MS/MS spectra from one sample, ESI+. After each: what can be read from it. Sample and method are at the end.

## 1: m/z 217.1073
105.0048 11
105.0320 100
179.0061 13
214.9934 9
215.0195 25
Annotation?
Formula candidates: C10H17O5+, score 0.15. RT 302 s.

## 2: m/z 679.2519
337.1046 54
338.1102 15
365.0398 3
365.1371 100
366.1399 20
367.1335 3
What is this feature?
Formula candidates: C40H39O10+, score 0.14. RT 327 s.

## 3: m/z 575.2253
233.0826 11 C13H13O4+
261.1104 33
337.0983 39
338.0235 7
338.0706 9
338.1094 8
340.2441 6
354.2082 7
365.0343 7
365.1413 100 C22H21O5+
366.1438 16
409.0438 6
421.3113 5
483.0294 5
501.9527 5
511.1020 5
523.1719 5
572.1155 5
Which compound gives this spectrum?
C31H36NaO9+; most likely C31H36O9 as [M+Na]+. No structure assigned. Confidence 0.75. RT 330 s.

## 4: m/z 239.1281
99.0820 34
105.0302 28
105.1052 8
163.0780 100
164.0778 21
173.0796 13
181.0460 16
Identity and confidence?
Tentative composition C13H19O4+. This scan alone may not settle the call. Some main peaks are unassigned, so the spectrum may be mixed. RT 331 s.

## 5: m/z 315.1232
105.0367 20
149.0146 3
149.0605 100 C9H9O2+ (*CCOC(=O)c1ccccc1)
150.0635 15
Which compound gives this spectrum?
Likely Diethylene glycol dibenzoate, O=C(OCCOCCOC(=O)c1ccccc1)c1ccccc1 (C18H18O5, [M+H]+). Confidence 0.89. RT 353 s.
Ranked candidates for C18H18O5 [M+H]+: Diethylene glycol dibenzoate, O=C(OCCOCCOC(=O)c1ccccc1)c1ccccc1 0.89 | other 0.11

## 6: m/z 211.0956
105.0387 19
149.0612 100 C9H9O2+ (*CCOC(=O)c1ccccc1)
What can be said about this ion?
Likely 2-(2-Hydroxyethoxy)ethyl benzoate, O=C(OCCOCCO)c1ccccc1 (C11H14O4, [M+H]+). Class: Benzene and substituted derivatives. Confidence 0.81. RT 353 s.
Ranked candidates for C11H14O4 [M+H]+: 2-(2-Hydroxyethoxy)ethyl benzoate, O=C(OCCOCCO)c1ccccc1 0.81 | other 0.19

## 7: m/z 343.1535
105.0026 5
105.0359 20
106.0385 4
163.0753 100 C10H11O2+ (loss of C10H12O3)
164.0404 5
164.0769 23
165.0831 3
235.0867 4
303.0094 2
314.2027 4
324.1898 3
341.2672 4
What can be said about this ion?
[M+H]+ of C20H22O5; probably Di(propylene glycol) dibenzoate, CC(COCC(C)OC(=O)c1ccccc1)OC(=O)c1ccccc1 or a near isomer. Class: Benzene and substituted derivatives. This scan alone may not settle the call. Confidence 0.79. RT 356 s.
Ranked candidates for C20H22O5 [M+H]+: Di(propylene glycol) dibenzoate, CC(COCC(C)OC(=O)c1ccccc1)OC(=O)c1ccccc1 0.39 | 2-(2-benzoyloxypropoxy)propyl benzoate, CC(COC(=O)c1ccccc1)OCC(C)OC(=O)c1ccccc1 0.09 | 3-(3-benzoyloxypropoxy)propyl benzoate, O=C(OCCCOCCCOC(=O)c1ccccc1)c1ccccc1 0.08 | 2-(1-benzoyloxypropan-2-yloxy)propyl benzoate, CC(COC(=O)c1ccccc1)OC(C)COC(=O)c1ccccc1 0.07 | other 0.37

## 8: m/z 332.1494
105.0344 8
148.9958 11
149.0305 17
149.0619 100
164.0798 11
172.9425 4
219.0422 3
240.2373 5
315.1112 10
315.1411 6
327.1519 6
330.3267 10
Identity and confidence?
The ion is C18H22NO5+. This scan alone may not settle the call. Some main peaks are unassigned, so the spectrum may be mixed. RT 359 s.

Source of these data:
MS platform: maXis
Run details: run type: blank; method: reverse phase C18, positive ESI, maXis II
Project: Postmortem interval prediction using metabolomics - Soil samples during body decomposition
